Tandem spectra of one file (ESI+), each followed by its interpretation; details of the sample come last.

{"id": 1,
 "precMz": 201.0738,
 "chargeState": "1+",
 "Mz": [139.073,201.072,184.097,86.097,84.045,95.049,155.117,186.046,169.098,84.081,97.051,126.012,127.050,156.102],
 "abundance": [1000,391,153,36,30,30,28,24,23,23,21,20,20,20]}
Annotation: Likely formula C7H14O5 ([M+Na]+, ion C7H14NaO5+). Elutes at 1.0 min.
Peak assignments: 139.073 C6H12NaO2+ (CH2O3 lost); 201.072 C7H14NaO5+ precursor

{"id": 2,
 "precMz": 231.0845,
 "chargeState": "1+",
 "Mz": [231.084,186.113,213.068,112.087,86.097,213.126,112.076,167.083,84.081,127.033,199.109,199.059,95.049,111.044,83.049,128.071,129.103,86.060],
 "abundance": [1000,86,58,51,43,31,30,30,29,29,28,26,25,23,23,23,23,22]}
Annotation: Losses from the precursor: CH4O to 199.059. Small ions: 128.071 C6H10NO2+, 112.087 C5H10N3+, 112.076 C6H10NO+, 95.049 C6H7O+, 86.060 C4H8NO+, 84.081 C5H10N+. Possible markers: 84.081 (lysine or pipecolate immonium). Elutes at 1.0 min.

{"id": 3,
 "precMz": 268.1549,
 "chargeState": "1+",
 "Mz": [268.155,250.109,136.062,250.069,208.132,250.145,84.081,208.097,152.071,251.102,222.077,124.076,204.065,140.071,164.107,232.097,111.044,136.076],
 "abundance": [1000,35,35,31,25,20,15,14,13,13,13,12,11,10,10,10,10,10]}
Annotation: Composition C14H22NO4+; not identified further. This ion alone may not settle the call. Elutes at 1.0 min.

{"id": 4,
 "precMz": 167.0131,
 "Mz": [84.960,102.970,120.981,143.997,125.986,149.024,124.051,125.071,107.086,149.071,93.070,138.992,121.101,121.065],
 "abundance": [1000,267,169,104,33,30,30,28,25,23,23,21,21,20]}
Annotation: Reads as inorganic or metal-containing ion. Elutes at 1.0 min.

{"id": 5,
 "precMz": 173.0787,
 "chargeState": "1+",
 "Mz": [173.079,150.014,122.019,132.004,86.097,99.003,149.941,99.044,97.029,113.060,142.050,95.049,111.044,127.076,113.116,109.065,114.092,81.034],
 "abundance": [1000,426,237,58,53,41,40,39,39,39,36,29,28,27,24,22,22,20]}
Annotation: Small ions: 142.050 C6H8NO3+, 99.044 C5H7O2+, 97.029 C5H5O2+. Elutes at 1.1 min.

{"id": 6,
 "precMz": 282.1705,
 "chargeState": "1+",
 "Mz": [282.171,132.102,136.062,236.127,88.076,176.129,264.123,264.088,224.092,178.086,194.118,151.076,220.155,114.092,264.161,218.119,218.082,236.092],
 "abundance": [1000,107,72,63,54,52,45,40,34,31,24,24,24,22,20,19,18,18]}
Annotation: Likely formula C15H23NO4 ([M+H]+, ion C15H24NO4+). Elutes at 1.1 min.
Peak assignments: 88.076 C4H10NO+; 114.092 C6H12NO+; 132.102 C6H14NO2+; 151.076 C9H11O2+; 176.129 C8H18NO3+; 178.086 C10H12NO2+; 194.118 C11H16NO2+ (C4H8O2 lost); 218.119 C13H16NO2+ (C2H8O2 lost); 224.092 C11H14NO4+ (C4H10 lost); 282.171 C15H24NO4+ precursor

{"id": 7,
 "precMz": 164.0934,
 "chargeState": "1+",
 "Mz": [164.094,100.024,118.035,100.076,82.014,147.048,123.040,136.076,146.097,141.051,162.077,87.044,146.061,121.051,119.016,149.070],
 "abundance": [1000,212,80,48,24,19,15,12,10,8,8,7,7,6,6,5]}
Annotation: Composition C7H10N5+; not identified further. Elutes at 1.1 min.

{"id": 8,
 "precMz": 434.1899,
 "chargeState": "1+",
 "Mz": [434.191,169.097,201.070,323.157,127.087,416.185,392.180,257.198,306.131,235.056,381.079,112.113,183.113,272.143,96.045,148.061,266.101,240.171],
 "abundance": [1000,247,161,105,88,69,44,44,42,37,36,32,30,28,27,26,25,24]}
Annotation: Likely formula C17H31N5O4S2 ([M+H]+, ion C17H32N5O4S2+). Class: Carboxylic acids and derivatives. Elutes at 1.1 min.
Peak assignments: 96.045 C5H6NO+; 112.113 C7H14N+; 127.087 C6H11N2O+; 169.097 C8H13N2O2+; 183.113 C9H15N2O2+; 235.056 C8H15N2O2S2+; 240.171 C12H22N3O2+; 257.198 C12H25N4O2+; 272.143 C12H22N3O2S+; 306.131 C12H24N3O2S2+; 323.157 C12H27N4O2S2+; 392.180 C15H30N5O3S2+ (C2H2O lost); 434.191 C17H32N5O4S2+ precursor

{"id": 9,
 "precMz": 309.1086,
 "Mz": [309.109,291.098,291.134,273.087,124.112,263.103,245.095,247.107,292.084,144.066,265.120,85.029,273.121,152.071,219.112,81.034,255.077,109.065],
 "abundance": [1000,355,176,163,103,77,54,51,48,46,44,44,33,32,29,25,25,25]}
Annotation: Likely formula C14H16N2O6 ([M+H]+, ion C14H17N2O6+). Elutes at 1.2 min.
Peak assignments: 81.034 C5H5O+; 85.029 C4H5O2+; 109.065 C7H9O+; 124.112 C8H14N+; 144.066 C6H10NO3+; 152.071 C8H10NO2+; 247.107 C13H15N2O3+ (CH2O3 lost); 255.077 C14H11N2O3+ (3 H2O lost); 263.103 C13H15N2O4+ (CH2O2 lost); 273.087 C14H13N2O4+ (2 H2O lost); 291.098 C14H15N2O5+ (H2O lost); 309.109 C14H17N2O6+ precursor

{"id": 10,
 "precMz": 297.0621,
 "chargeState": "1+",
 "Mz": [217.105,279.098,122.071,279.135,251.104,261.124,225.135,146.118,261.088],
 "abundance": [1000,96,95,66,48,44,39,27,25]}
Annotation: Losses from the precursor: SO3 to 217.105. Elutes at 1.2 min.

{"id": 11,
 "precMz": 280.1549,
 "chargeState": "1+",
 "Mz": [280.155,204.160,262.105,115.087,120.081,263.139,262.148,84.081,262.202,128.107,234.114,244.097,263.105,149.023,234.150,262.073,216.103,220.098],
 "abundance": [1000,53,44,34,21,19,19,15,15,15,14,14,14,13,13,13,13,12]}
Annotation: Best ion formula, uncertain: C15H22NO4+. Elutes at 1.2 min.

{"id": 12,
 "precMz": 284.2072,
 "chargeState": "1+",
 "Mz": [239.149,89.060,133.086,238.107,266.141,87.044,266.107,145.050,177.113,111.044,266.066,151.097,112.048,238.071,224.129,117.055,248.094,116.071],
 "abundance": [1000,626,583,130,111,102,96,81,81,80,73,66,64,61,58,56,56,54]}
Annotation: Likely formula C12H26O6 ([M+NH4]+, ion C12H30NO6+). Elutes at 1.2 min.
Peak assignments: 87.044 C4H7O2+; 89.060 C4H9O2+; 111.044 C6H7O2+; 117.055 C5H9O3+; 133.086 C6H13O3+; 145.050 C6H9O4+; 151.097 C6H15O4+; 239.149 C10H23O6+ (C2H7N lost)
Ranked candidates for C12H26O6 [M+NH4]+: 3,6,9,12,15-Pentaoxaheptadecan-1-ol, CCOCCOCCOCCOCCOCCO (0.41); not listed (0.59)

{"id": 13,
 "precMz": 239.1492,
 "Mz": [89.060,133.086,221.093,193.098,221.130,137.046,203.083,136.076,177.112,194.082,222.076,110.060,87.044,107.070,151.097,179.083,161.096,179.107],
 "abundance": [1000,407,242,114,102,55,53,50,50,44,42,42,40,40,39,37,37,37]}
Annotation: Small ions: 137.046 C5H5N4O+, 136.076 C8H10NO+, 133.086 C6H13O3+, 89.060 C4H9O2+. Possible markers: 133.086 (polyethylene glycol unit), 89.060 (polyethylene glycol unit). Candidate ion formulas, none certain: C10H23O6+, score 0.38. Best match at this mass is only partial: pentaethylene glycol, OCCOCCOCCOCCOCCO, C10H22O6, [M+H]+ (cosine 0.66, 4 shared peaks). Elutes at 1.2 min.

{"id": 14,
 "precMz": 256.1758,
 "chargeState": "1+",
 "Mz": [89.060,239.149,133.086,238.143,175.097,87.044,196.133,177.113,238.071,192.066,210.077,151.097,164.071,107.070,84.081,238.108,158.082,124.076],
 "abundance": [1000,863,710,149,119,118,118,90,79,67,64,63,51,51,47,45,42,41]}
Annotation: Likely pentaethylene glycol, OCCOCCOCCOCCOCCO (C10H22O6, [M+NH4]+). Class: Organooxygen compounds. Elutes at 1.2 min.
Peak assignments: 87.044 C4H7O2+; 89.060 C4H9O2+ (*CCOCCO); 107.070 C4H11O3+ (*OCCOCCO); 133.086 C6H13O3+ (*CCOCCOCCO); 151.097 C6H15O4+ (*OCCOCCOCCO); 158.082 C7H12NO3+ (C3H14O3 lost); 175.097 C8H15O4+ (C2H11NO2 lost); 177.113 C8H17O4+ (*CCOCCOCCOCCO); 239.149 C10H23O6+ (NH3 lost)
Ranked candidates for C10H22O6 [M+NH4]+: pentaethylene glycol, OCCOCCOCCOCCOCCO (0.87); not listed (0.13)

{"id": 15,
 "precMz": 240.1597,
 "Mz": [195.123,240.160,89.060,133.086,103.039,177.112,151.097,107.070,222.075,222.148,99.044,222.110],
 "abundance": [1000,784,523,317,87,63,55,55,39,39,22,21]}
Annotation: Best ion formula, uncertain: C13H22NO3+. This scan alone may not settle the call. Elutes at 1.2 min.

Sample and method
Source given for the study: environmental samples
Instrument: Q Exactive
Preparation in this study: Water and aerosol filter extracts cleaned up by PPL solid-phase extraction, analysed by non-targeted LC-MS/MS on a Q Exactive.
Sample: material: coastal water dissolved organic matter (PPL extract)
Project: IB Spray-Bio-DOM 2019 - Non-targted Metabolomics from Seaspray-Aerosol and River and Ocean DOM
